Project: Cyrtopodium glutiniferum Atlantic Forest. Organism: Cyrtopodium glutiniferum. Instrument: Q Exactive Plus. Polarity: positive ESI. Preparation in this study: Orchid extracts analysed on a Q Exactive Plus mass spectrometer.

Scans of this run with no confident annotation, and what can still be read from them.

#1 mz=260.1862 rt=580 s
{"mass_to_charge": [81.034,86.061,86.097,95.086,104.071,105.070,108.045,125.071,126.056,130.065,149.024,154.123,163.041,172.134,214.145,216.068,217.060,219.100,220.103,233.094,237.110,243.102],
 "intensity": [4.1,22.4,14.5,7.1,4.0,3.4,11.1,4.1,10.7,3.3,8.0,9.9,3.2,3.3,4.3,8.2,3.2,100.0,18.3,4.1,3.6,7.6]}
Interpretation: Tentative composition C13H26NO4+. Some main peaks are unassigned, so the spectrum may be mixed.

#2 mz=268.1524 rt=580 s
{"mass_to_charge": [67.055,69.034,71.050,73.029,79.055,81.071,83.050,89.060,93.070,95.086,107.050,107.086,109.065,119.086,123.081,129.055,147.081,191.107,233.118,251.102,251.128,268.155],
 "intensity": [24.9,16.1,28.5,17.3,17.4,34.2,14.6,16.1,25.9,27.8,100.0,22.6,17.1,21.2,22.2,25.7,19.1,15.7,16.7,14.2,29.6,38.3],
 "ann": ["C5H7+","C4H5O+","C4H7O+","C3H5O2+","C6H7+","C6H9+","C5H7O+","C4H9O2+","C7H9+","C7H11+","C7H7O+","C8H11+","C7H9O+","C9H11+","C8H11O+","C6H9O3+","C10H11O+","C12H15O2+ loss of H8NNaO2","","","C12H20NaO4+ loss of NH3","C12H23NNaO4+ (precursor)"]}
Interpretation: Tentative composition C12H23NNaO4+. Another ion of the same compound would help confirm this. Estimated probability 0.70.

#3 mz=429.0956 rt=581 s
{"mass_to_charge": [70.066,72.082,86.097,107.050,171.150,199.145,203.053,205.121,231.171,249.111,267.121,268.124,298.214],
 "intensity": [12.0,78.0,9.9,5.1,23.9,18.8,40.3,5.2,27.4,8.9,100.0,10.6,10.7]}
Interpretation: By mass alone: 171.150 C9H19N2O+, 107.050 C7H7O+, 86.097 C5H12N+, 72.082 C4H10N+, 70.066 C4H8N+.

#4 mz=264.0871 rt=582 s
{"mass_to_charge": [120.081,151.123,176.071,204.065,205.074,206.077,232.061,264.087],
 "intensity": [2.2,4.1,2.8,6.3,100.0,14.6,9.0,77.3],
 "ann": ["","","","","C11H11NO3+•","","C12H10NO4+ loss of CH4O","C13H14NO5+ (precursor)"]}
Interpretation: Tentative composition C13H14NO5+. Estimated probability 0.58.

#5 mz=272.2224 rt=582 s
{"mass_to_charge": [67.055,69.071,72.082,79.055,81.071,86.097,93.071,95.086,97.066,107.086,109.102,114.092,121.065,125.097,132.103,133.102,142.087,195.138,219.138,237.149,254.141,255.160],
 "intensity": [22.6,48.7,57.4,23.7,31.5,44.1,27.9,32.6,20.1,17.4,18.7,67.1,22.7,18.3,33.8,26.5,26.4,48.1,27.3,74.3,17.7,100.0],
 "ann": ["C5H7+","C5H9+","C4H10N+","C6H7+","C6H9+","C5H12N+","C7H9+","C7H11+","C6H9O+","C8H11+","C8H13+","C6H12NO+","C8H9O+","C8H13O+","C6H14NO2+","C10H13+","C7H12NO2+","C12H19O2+ loss of C3H11NO","","","",""]}
Interpretation: Tentative composition C15H30NO3+. Another ion of the same compound would help confirm this. Estimated probability 0.69.

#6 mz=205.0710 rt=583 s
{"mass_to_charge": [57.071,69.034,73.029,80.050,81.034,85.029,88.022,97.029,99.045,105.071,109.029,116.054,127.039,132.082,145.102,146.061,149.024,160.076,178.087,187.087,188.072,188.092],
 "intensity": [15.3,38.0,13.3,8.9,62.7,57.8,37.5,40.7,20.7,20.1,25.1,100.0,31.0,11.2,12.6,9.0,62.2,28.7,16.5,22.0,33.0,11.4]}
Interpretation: The ion is C8H13O6+.

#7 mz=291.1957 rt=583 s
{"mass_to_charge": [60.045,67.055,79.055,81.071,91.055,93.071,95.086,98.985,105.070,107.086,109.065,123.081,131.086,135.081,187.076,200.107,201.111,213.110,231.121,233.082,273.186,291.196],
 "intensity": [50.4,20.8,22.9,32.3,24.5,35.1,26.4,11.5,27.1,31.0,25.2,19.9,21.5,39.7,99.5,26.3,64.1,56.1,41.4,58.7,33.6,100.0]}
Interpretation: Tentative composition C18H27O3+.

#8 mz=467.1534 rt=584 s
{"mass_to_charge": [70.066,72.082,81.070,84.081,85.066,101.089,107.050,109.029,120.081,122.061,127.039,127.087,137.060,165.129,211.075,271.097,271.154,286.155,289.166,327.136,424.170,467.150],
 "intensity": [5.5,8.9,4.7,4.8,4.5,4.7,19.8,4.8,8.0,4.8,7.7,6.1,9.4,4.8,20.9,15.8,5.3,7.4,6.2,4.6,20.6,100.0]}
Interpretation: By mass alone: 165.129 C11H17O+, 127.087 C6H11N2O+, 127.039 C6H7O3+, 122.061 C7H8NO+, 120.081 C8H10N+, 109.029 C6H5O2+, 107.050 C7H7O+, 85.066 C5H9O+, 84.081 C5H10N+, 81.070 C6H9+, 72.082 C4H10N+, 70.066 C4H8N+. Commonly read as 120.081 (phenylalanine immonium), 84.081 (lysine or pipecolate immonium), 70.066 (proline immonium), though other structures fit.

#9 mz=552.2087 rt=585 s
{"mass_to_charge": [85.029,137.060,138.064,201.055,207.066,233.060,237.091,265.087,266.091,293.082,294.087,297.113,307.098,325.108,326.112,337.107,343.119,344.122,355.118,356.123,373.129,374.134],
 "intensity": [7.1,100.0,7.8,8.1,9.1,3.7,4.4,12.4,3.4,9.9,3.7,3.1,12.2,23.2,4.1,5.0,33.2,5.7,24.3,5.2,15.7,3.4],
 "ann": ["C4H5O2+","C8H9O2+","","C12H9O3+","C11H11O4+","","C16H13O2+","C17H13O3+","","C18H13O4+","","","","C19H17O5+","","","C19H19O6+","","","","",""]}
Interpretation: Tentatively Aegineoside, COc1cc(C2Oc3c(OC)cc(C=CC(=O)O)cc3C2CO)ccc1OC1OC(CO)C(O)C(O)C1O or a related isomer (C26H30O12, [M+NH4]+). Likely class: 2-arylbenzofuran flavonoids. Estimated probability 0.51.

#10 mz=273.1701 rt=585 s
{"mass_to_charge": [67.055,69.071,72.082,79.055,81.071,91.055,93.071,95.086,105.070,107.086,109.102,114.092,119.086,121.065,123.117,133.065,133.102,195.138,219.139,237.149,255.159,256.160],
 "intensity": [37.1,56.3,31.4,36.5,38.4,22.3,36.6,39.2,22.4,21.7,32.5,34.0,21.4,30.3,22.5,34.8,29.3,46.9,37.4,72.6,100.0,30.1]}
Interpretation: Precursor loses H2O to 255.159, 2 H2O to 237.149, 3 H2O to 219.139. By mass alone: 123.117 C9H15+, 114.092 C6H12NO+, 109.102 C8H13+, 107.086 C8H11+, 95.086 C7H11+, 93.071 C7H9+, 81.071 C6H9+, 79.055 C6H7+, 72.082 C4H10N+, 69.071 C5H9+, 67.055 C5H7+.

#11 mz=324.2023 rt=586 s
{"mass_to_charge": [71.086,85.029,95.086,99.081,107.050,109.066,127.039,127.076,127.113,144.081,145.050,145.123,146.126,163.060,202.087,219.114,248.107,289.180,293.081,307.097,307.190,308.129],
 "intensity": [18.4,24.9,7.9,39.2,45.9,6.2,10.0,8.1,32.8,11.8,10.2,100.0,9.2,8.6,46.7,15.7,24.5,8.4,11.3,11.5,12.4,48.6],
 "ann": ["C5H11+","C4H5O2+","C7H11+","C6H11O+","C7H7O+","C7H9O+","C6H7O3+","C7H11O2+","C8H15O+","C10H10N+","C6H9O4+","C8H17O2+","","C6H11O5+","","","","","","","",""]}
Interpretation: Tentative composition C14H30NO7+. Another ion of the same compound would help confirm this. Estimated probability 0.72.

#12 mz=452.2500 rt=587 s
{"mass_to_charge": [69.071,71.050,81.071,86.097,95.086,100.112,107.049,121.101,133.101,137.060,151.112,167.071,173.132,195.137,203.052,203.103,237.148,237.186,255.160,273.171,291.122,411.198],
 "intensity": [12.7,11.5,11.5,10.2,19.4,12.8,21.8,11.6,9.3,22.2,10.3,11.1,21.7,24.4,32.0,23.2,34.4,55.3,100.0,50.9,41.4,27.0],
 "ann": ["C5H9+","C4H7O+","C6H9+","","C7H11+","","C7H7O+","C9H13+","C10H13+","C8H9O2+","C10H15O+","C9H11O3+","","","","","","C15H25O2+","C14H23O4+","C14H25O5+","",""]}
Interpretation: C20H38NO10+; most likely C20H34O10 as [M+NH4]+. No structure assigned. Estimated probability 0.88.

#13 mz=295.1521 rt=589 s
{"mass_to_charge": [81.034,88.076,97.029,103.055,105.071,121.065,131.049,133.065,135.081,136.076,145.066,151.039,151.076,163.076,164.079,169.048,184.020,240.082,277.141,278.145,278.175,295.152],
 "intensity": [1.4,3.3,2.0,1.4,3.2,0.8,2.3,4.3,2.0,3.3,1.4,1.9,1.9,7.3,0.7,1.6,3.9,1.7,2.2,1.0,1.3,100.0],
 "ann": ["C5H5O+","","C5H5O2+","C8H7+","C8H9+","C8H9O+","C9H7O+","C9H9O+","C9H11O+","","C10H9O+","C8H7O3+","C9H11O2+","","","C6H10NaO4+","","","","","","C14H24NaO5+ (precursor)"]}
Interpretation: The ion is C14H24NaO5+. Another ion of the same compound would help confirm this. Estimated probability 0.90.

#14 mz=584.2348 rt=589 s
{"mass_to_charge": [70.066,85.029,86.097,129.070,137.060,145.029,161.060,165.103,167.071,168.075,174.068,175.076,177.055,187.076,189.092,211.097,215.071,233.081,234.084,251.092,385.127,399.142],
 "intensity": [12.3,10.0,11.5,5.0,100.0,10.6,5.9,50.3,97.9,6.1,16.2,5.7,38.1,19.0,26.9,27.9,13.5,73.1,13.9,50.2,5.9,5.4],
 "ann": ["","C4H5O2+","","C10H9+","C8H9O2+","C9H5O2+","C10H9O2+","","C9H11O3+","","C11H10O2+•","C11H11O2+","C10H9O3+","C12H11O2+","C12H13O2+","C11H15O4+","C13H11O3+","C13H13O4+","","","",""]}
Interpretation: Tentatively COc1cc(CC2C(=O)OCC2C(O)c2cc(OC)c(OC3OC(CO)C(O)C(O)C3O)c(OC)c2)ccc1O or a related isomer (C27H34O13, [M+NH4]+). Estimated probability 0.51.

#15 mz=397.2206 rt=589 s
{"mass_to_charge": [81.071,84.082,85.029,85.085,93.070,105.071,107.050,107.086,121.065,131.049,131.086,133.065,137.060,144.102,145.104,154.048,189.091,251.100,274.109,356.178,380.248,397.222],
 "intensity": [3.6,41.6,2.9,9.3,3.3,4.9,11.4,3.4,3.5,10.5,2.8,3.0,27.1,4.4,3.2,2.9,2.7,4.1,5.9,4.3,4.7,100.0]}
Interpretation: By mass alone: 131.086 C10H11+, 131.049 C9H7O+, 121.065 C8H9O+, 107.086 C8H11+, 107.050 C7H7O+, 105.071 C8H9+, 93.070 C7H9+, 85.029 C4H5O2+, 84.082 C5H10N+, 81.071 C6H9+. Commonly read as 84.082 (lysine or pipecolate immonium), though other structures fit.

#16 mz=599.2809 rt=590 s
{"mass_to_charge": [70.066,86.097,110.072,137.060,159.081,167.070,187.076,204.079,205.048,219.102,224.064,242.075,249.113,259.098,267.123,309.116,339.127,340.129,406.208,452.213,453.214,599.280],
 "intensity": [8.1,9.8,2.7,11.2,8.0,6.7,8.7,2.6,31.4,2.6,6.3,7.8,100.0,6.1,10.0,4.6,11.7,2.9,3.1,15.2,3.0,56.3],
 "ann": ["C4H8N+","C5H12N+","","C8H9O2+","C11H11O+","C9H11O3+","C12H11O2+","","","","","","","","C13H16N4NaO+","","C9H19N6O8+","","","C18H31N5NaO7+","","C27H40N6NaO8+ (precursor)"]}
Interpretation: C27H40N6NaO8+; most likely C27H40N6O8 as [M+Na]+. No structure assigned. Likely class: Polypeptides. Another ion of the same compound would help confirm this. Estimated probability 0.87.

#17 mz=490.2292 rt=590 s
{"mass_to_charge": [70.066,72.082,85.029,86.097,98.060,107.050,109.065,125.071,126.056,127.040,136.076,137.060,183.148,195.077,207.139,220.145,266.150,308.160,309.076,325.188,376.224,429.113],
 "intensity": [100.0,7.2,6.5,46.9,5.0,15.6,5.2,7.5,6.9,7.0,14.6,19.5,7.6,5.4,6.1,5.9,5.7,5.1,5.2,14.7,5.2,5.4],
 "ann": ["","","C4H5O2+","","","C7H7O+","C7H9O+","","","C6H7O3+","","C8H9O2+","","","C13H19O2+","","","","","C14H29O8+","",""]}
Interpretation: The ion is C22H36NO11+. A better scan would help confirm this. Estimated probability 0.96.

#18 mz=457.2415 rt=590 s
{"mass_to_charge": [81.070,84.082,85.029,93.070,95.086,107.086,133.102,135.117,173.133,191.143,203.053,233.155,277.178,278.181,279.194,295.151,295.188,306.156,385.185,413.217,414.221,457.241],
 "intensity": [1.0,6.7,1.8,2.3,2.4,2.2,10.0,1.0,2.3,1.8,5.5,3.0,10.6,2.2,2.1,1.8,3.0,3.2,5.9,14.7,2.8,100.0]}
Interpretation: Precursor loses C6H10O5 to 295.188, C6H12O6 to 277.178. By mass alone: 173.133 C13H17+, 135.117 C10H15+, 133.102 C10H13+, 107.086 C8H11+, 95.086 C7H11+, 93.070 C7H9+, 85.029 C4H5O2+, 84.082 C5H10N+, 81.070 C6H9+. Commonly read as 84.082 (lysine or pipecolate immonium), though other structures fit.

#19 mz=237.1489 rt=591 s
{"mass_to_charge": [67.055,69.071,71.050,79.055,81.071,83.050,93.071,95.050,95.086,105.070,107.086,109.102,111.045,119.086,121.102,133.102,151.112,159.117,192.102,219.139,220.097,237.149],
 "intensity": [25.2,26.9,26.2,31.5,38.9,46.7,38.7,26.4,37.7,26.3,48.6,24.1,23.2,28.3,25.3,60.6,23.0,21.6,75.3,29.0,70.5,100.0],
 "ann": ["C5H7+","C5H9+","C4H7O+","C6H7+","C6H9+","C5H7O+","C7H9+","C6H7O+","C7H11+","C8H9+","C8H11+","C8H13+","C6H7O2+","C9H11+","C9H13+","C10H13+","C10H15O+ loss of C4H6O2","C12H15+ loss of C2H6O3","","C14H19O2+ loss of H2O","","C14H21O3+ (precursor)"]}
Interpretation: The ion is C14H21O3+. Estimated probability 1.00.

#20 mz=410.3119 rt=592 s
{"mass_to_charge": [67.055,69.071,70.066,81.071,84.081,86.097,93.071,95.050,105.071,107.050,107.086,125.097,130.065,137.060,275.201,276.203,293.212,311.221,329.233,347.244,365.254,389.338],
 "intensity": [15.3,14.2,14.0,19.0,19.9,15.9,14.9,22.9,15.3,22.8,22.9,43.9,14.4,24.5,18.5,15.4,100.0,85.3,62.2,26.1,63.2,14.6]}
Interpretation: Precursor loses C2H7N to 365.254. By mass alone: 125.097 C8H13O+, 107.086 C8H11+, 107.050 C7H7O+, 105.071 C8H9+, 95.050 C6H7O+, 93.071 C7H9+, 86.097 C5H12N+, 84.081 C5H10N+, 81.071 C6H9+, 70.066 C4H8N+, 69.071 C5H9+, 67.055 C5H7+. Commonly read as 86.097 (leucine or isoleucine immonium), 84.081 (lysine or pipecolate immonium), though other structures fit.

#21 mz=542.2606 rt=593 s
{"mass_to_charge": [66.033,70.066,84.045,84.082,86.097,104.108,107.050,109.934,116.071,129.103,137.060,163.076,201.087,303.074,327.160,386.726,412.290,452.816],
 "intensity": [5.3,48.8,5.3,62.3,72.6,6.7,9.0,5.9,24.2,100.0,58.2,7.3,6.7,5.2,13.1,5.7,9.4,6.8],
 "ann": ["","","","","","","C7H7O+","","","","C8H9O2+","C10H11O2+","","","","","",""]}
Interpretation: The ion is C26H40NO11+. Estimated probability 0.90.

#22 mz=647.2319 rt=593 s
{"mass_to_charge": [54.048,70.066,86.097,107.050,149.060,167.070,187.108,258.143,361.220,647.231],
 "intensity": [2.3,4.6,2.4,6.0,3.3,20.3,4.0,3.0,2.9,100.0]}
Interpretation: By mass alone: 107.050 C7H7O+, 86.097 C5H12N+, 70.066 C4H8N+. Commonly read as 70.066 (proline immonium), though other structures fit.
